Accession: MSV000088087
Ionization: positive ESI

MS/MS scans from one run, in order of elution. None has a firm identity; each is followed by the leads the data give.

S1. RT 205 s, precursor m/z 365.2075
59.0496  503 (C3H7O+) | 95.0855  364 | 136.0761  753 (C8H10NO+) | 138.0918  1158 (C8H12NO+) | 148.0759  3989 (C9H10NO+) | 149.0790  375 | 166.0864  9999 (C9H12NO2+) | 167.0898  956 | 184.1335  572 (C10H18NO2+) | 194.0817  920 (C10H12NO3+) | 231.1492  1616 (C14H19N2O+) | 259.1444  247 | 273.1598  2394 (C16H21N2O2+ loss of C3H8O3) | 274.1634  475 | 291.1702  1640 (C16H23N2O3+ loss of C3H6O2) | 292.1737  405 | 301.1550  660 (C17H21N2O3+ loss of C2H8O2) | 319.1652  657 (C17H23N2O4+ loss of C2H6O)
ID: Tentative composition C19H29N2O5+.

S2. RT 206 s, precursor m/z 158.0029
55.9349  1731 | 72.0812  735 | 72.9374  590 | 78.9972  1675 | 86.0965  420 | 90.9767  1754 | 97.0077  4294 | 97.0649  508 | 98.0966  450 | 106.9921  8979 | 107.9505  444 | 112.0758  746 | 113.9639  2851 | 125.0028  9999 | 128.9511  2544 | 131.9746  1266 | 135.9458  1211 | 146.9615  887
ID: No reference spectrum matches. No formula scored well.

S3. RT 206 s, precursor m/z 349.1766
81.0699  315 | 90.9766  315 | 95.0858  311 | 108.0809  489 (C7H10N+) | 121.1015  298 | 182.0818  360 | 196.0977  564 (C10H14NO3+) | 224.1281  3630 (C12H18NO3+) | 225.1319  711 | 226.0535  807 | 229.1337  765 (C14H17N2O+) | 232.1207  475 | 257.1284  9999 (C15H17N2O2+ loss of C3H8O3) | 258.1318  1645 | 259.1440  554 (C15H19N2O2+ loss of C3H6O3) | 285.1232  1860 (C16H17N2O3+ loss of C2H8O2) | 303.1340  8871 (C16H19N2O4+ loss of C2H6O) | 304.1373  1892
ID: Likely formula C18H24N2O5 ([M+H]+, ion C18H25N2O5+).

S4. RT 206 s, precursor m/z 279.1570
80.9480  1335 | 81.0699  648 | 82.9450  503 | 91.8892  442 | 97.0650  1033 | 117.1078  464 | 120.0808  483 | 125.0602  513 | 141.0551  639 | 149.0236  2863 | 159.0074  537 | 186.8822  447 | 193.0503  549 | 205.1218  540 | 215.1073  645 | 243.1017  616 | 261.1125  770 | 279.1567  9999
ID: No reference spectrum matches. No formula scored well. Low-mass fragments fit 141.0551 C7H9O3+, 125.0602 C7H9O2+, 120.0808 C8H10N+, 97.0650 C6H9O+, 81.0699 C6H9+. Commonly read as 120.0808 (phenylalanine immonium), though other structures fit.

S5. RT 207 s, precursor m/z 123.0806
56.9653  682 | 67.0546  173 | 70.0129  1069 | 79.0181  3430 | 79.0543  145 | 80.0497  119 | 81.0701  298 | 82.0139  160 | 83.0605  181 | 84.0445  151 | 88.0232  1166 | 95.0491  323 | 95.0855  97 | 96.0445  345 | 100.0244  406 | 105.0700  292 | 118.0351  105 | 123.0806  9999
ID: Likely formula C8H10O ([M+H]+, ion C8H11O+).

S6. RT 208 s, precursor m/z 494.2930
91.8895  892 | 121.9707  535 | 142.1025  502 | 184.0737  569 | 200.8253  521 | 207.0286  473 (C10H7O5+) | 209.8008  486 | 269.0354  485 | 285.1234  574 | 303.1342  515 | 396.3049  572 | 396.3258  3108 (C27H42NO+ loss of H2O4S) | 397.3303  1272 | 398.3427  879 (C27H44NO+ loss of O4S) | 414.3366  9999 (C27H44NO2+ loss of SO3) | 415.3401  2885 | 416.3464  576 | 494.2931  3579 (precursor)
ID: Likely formula C27H43NO5S ([M+H]+, ion C27H44NO5S+).

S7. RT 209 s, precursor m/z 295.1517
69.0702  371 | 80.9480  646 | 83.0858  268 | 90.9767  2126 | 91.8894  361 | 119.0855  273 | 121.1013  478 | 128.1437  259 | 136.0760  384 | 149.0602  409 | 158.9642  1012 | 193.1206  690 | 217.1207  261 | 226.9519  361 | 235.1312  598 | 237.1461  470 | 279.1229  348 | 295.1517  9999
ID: Composition C14H24NaO5+; not identified further. This ion alone may not settle the call.

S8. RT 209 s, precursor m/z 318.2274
81.0701  940 (C6H9+) | 83.0856  1274 (C6H11+) | 95.0857  1487 (C7H11+) | 97.0649  1169 (C6H9O+) | 99.0442  1098 (C5H7O2+) | 109.0650  926 (C7H9O+) | 109.1013  1029 (C8H13+) | 113.0597  831 (C6H9O2+) | 123.0806  1279 (C8H11O+) | 126.0915  1597 (C7H12NO+) | 127.0755  851 (C7H11O2+) | 133.1016  1111 (C10H13+) | 138.0919  986 (C8H12NO+) | 148.0759  2226 (C9H10NO+) | 166.0864  3003 (C9H12NO2+) | 194.0817  9999 | 273.1598  854 | 301.1542  1130
ID: Tentative composition C16H32NO5+. This ion alone may not settle the call.

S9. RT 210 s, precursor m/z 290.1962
67.0546  420 (C5H7+) | 79.0544  409 (C6H7+) | 81.0336  1278 (C5H5O+) | 81.0700  600 (C6H9+) | 90.9767  345 | 91.0542  404 (C7H7+) | 93.0700  583 (C7H9+) | 95.0855  300 | 105.0700  288 | 109.1012  350 | 121.0649  1162 (C8H9O+) | 121.1011  446 (C9H13+) | 131.0858  329 | 133.1014  616 (C10H13+) | 159.1167  313 | 166.0864  1345 | 195.1384  9999 (C12H19O2+ loss of C2H9NO3) | 196.1419  1311
ID: Likely formula C14H24O5 ([M+NH4]+, ion C14H28NO5+). A better scan would help confirm this.

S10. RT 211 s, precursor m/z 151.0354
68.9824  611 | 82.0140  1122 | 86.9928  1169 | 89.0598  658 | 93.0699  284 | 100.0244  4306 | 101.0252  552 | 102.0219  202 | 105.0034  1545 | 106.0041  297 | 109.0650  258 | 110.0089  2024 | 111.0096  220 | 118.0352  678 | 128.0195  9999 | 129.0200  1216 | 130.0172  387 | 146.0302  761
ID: Likely magnesium adduct ion: MgC5H7N2O2+.

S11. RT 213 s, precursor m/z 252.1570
59.0496  1919 (C3H7O+) | 81.0701  702 (C6H9+) | 83.0494  473 (C5H7O+) | 87.0443  806 (C4H7O2+) | 93.0701  397 (C7H9+) | 95.0856  615 (C7H11+) | 99.0441  381 (C5H7O2+) | 101.0602  392 (C5H9O2+) | 107.0858  739 (C8H11+) | 113.0598  454 (C6H9O2+) | 119.0859  391 (C9H11+) | 121.1017  682 (C9H13+) | 123.0809  496 (C8H11O+) | 208.0975  591 | 217.1237  382 | 217.1582  383 | 235.1326  426 | 252.1571  9999 (precursor)
ID: Tentative composition C12H23NNaO3+. A better scan would help confirm this.
Structure candidates for C12H23NO3 [M+Na]+, most likely first: 0.21 Icaridin, CCC(C)OC(=O)N1CCCCC1CCO; 0.79 not listed

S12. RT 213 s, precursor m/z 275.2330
67.0546  707 (C5H7+) | 69.0703  690 (C5H9+) | 81.0701  1001 (C6H9+) | 93.0702  676 (C7H9+) | 95.0856  1214 (C7H11+) | 109.1014  630 (C8H13+) | 121.1012  582 (C9H13+) | 133.1017  672 (C10H13+) | 135.1169  640 (C10H15+) | 166.1592  663 (C11H20N+) | 167.1433  746 (C11H19O+) | 177.1276  806 | 183.1017  766 | 212.1649  9999 (C12H22NO2+ loss of C2H9NO) | 213.1681  1339 | 221.1536  857 | 241.1440  1183 | 258.9926  687
ID: Tentative composition C14H31N2O3+.

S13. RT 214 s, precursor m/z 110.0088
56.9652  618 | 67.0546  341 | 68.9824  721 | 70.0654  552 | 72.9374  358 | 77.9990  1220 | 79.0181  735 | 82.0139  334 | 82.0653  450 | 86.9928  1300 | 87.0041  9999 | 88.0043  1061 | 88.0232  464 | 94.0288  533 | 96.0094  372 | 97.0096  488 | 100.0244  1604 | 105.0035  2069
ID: Likely magnesium adduct ion: MgC3H4NO2+.

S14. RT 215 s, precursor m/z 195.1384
67.0546  3371 (C5H7+) | 81.0337  9999 (C5H5O+) | 81.0700  3276 (C6H9+) | 83.0493  2170 (C5H7O+) | 89.0597  5600 | 91.0542  2174 (C7H7+) | 93.0699  4016 (C7H9+) | 95.0855  2335 (C7H11+) | 107.0857  2176 (C8H11+ loss of C4H8O2) | 117.0700  2203 (C9H9+ loss of C3H10O2) | 121.0650  4772 (C8H9O+ loss of C4H10O) | 121.1014  4956 (C9H13+ loss of C3H6O2) | 135.1172  2710 (C10H15+ loss of C2H4O2) | 137.0965  5273 (C9H13O+ loss of C3H6O) | 149.9616  2206 | 172.9779  2003 | 177.1278  2348 (C12H17O+ loss of H2O) | 195.1385  6689 (precursor)
ID: Tentative composition C12H19O2+. A better scan would help confirm this.

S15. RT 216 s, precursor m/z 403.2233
67.0546  1352 (C5H7+) | 81.0701  5541 (C6H9+) | 95.0857  1324 (C7H11+) | 98.0964  1615 (C6H12N+) | 107.0856  1193 (C8H11+) | 109.1013  1308 (C8H13+) | 112.1123  1186 (C7H14N+) | 120.0808  1433 (C8H10N+) | 123.1170  9999 (C9H15+) | 146.0969  1482 (C10H12N+) | 150.1278  2695 (C10H16N+) | 166.0864  2049 (C9H12NO2+) | 189.1026  1172 (C11H13N2O+) | 200.0714  1463 (C12H10NO2+) | 210.1493  2612 (C12H20NO2+) | 235.1078  1802 (C12H15N2O3+) | 245.1653  1217 (C15H21N2O+) | 403.2220  2113 (precursor)
ID: Tentative composition C22H31N2O5+.

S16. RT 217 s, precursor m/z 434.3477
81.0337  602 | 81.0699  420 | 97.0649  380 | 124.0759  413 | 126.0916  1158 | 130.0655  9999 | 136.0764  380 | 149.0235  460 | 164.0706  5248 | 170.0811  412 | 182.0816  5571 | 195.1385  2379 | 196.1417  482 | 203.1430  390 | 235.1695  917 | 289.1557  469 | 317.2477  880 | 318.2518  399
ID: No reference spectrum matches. Formula candidates: C23H48NO6+ 0.81. Assuming C23H48NO6+: main product ions: 317.2477 C21H33O2+, 235.1695 C15H23O2+, 195.1385 C12H19O2+, 182.0816 C9H12NO3+, 170.0811 C8H12NO3+, 164.0706 C9H10NO2+, 81.0699 C6H9+, 81.0337 C5H5O+.

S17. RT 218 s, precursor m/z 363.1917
90.9767  1680 | 138.0918  618 (C8H12NO+) | 148.0759  1638 (C9H10NO+) | 158.9642  565 | 166.0864  3794 (C9H12NO2+) | 194.0815  500 (C10H12NO3+) | 229.1337  1755 (C14H17N2O+) | 231.1490  425 (C14H19N2O+) | 257.1284  9355 (C15H17N2O2+) | 258.1321  1676 | 271.1444  739 (C16H19N2O2+ loss of C3H8O3) | 273.1598  839 (C16H21N2O2+ loss of C3H6O3) | 291.1700  931 (C16H23N2O3+ loss of C3H4O2) | 299.1390  9999 (C17H19N2O3+ loss of C2H8O2) | 300.1422  1963 | 317.1496  1105 (C17H21N2O4+ loss of C2H6O) | 345.1811  702 (C19H25N2O4+ loss of H2O) | 363.1937  823 (precursor)
ID: Likely formula C19H26N2O5 ([M+H]+, ion C19H27N2O5+). A better scan would help confirm this.

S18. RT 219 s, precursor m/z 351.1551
80.9480  1272 | 81.0337  1405 (C5H5O+) | 81.0701  942 (C6H9+) | 90.9766  1680 | 95.0858  843 (C7H11+) | 101.0231  948 (C4H5O3+) | 109.1013  755 (C8H13+) | 121.1012  831 (C9H13+) | 197.1010  874 | 224.1282  826 (C12H18NO3+) | 225.1313  857 | 231.1129  1750 (C13H15N2O2+) | 232.1207  2683 (C13H16N2O2+•) | 233.1286  9999 (C13H17N2O2+) | 234.1323  1478 | 291.1339  6391 (C15H19N2O4+ loss of C2H4O2) | 292.1370  1914 | 306.2068  1210
ID: Tentative composition C17H23N2O6+. This ion alone may not settle the call.

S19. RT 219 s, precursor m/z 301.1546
67.0546  638 (C5H7+) | 79.0545  528 (C6H7+) | 81.0337  981 (C5H5O+) | 81.0700  800 (C6H9+) | 89.0596  562 | 93.0699  651 (C7H9+) | 95.0857  1393 (C7H11+) | 105.0702  515 (C8H9+) | 107.0491  499 (C7H7O+) | 107.0857  495 (C8H11+) | 121.1014  897 (C9H13+) | 133.1016  756 (C10H13+) | 180.1023  532 (C10H14NO2+) | 207.1382  868 (C13H19O2+ loss of C4H2N2O) | 213.0737  531 | 242.1412  590 (C15H18N2O+•) | 273.1599  1988 (C16H21N2O2+ loss of CO) | 301.1548  9999 (precursor)
ID: Composition C17H21N2O3+; not identified further. A better scan would help confirm this.

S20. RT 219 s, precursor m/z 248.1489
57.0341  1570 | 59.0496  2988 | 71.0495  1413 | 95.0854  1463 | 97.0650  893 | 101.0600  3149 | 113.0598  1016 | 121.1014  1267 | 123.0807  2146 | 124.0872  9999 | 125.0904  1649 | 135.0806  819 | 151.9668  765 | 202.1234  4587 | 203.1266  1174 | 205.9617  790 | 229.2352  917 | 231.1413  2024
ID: Tentative composition C11H22NO5+. A better scan would help confirm this.

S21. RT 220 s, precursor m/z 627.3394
108.0809  1288 (C7H10N+) | 148.0757  962 (C9H10NO+) | 150.0913  4936 (C9H12NO+) | 151.0945  685 | 166.0864  2223 (C9H12NO2+) | 168.1021  6884 (C9H14NO2+) | 205.1028  691 | 231.1496  1279 (C14H19N2O+) | 273.1598  2236 (C16H21N2O2+) | 275.1754  1932 (C16H23N2O2+) | 291.1704  9999 (C16H23N2O3+) | 292.1739  2060 | 293.1859  2201 (C16H25N2O3+) | 303.1714  1494 (C17H23N2O3+) | 365.6604  612 | 368.4147  621 | 481.0803  656 | 526.9429  649
ID: Likely formula C33H46N4O8 ([M+H]+, ion C33H47N4O8+). Likely class: Tetrapyrroles and derivatives.

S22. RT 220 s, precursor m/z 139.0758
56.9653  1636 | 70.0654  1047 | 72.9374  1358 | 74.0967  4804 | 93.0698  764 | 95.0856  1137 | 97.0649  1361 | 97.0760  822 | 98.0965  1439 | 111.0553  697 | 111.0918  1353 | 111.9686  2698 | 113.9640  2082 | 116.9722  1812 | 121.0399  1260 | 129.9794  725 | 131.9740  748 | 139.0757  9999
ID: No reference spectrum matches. No formula scored well. Losses from the precursor: C2H2O to 97.0649, CO2 to 95.0856, CH2O2 to 93.0698. Low-mass fragments fit 111.0553 C5H7N2O+, 97.0760 C5H9N2+, 97.0649 C6H9O+, 95.0856 C7H11+, 93.0698 C7H9+, 74.0967 C4H12N+, 70.0654 C4H8N+. Commonly read as 70.0654 (proline immonium), though other structures fit.

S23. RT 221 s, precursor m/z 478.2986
104.1071  260 | 380.3313  9999 (C27H42N+ loss of H2O4S) | 381.3346  2893 | 382.3472  547 (C27H44N+ loss of O4S) | 398.3418  3459 (C27H44NO+ loss of SO3) | 399.3452  1359 | 478.2986  7441 (precursor)
ID: Tentative composition C27H44NO4S+.

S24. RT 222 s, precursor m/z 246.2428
57.0703  186 (C4H9+) | 64.9778  71 | 70.0655  185 | 71.0495  98 (C4H7O+) | 71.0858  76 (C5H11+) | 81.0700  73 (C6H9+) | 88.0758  484 | 101.0598  82 (C5H9O2+) | 102.0914  171 | 106.0864  371 | 109.0649  104 | 113.0598  69 | 124.0872  1332 | 125.0906  86 | 169.0861  80 | 228.2323  341 (C14H30NO+ loss of H2O) | 229.2350  65 | 246.2428  9999 (precursor)
ID: Composition C14H32NO2+; not identified further. Likely class: Fatty Acyls.

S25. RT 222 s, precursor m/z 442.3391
57.0340  599 (C3H5O+) | 59.0496  9999 (C3H7O+) | 70.0654  207 | 97.0650  202 | 115.0756  455 (C6H11O2+) | 117.0912  3867 (C6H13O2+) | 118.0944  251 | 175.1333  1437 (C9H19O3+) | 233.1750  618 (C12H25O4+) | 301.1551  271 | 353.2477  306 | 371.2580  643 | 425.3116  378
ID: [M+NH4]+ of C21H44O8, probably PPG (7), CC(O)COC(C)COC(C)COC(C)COC(C)COC(C)COC(C)CO.
Structure candidates for C21H44O8 [M+NH4]+, most likely first: 0.84 PPG (7), CC(O)COC(C)COC(C)COC(C)COC(C)COC(C)COC(C)CO; 0.03 CC(O)COCC(C)OCC(C)OCC(C)OCC(C)OCC(C)OCC(C)O; 0.13 not listed
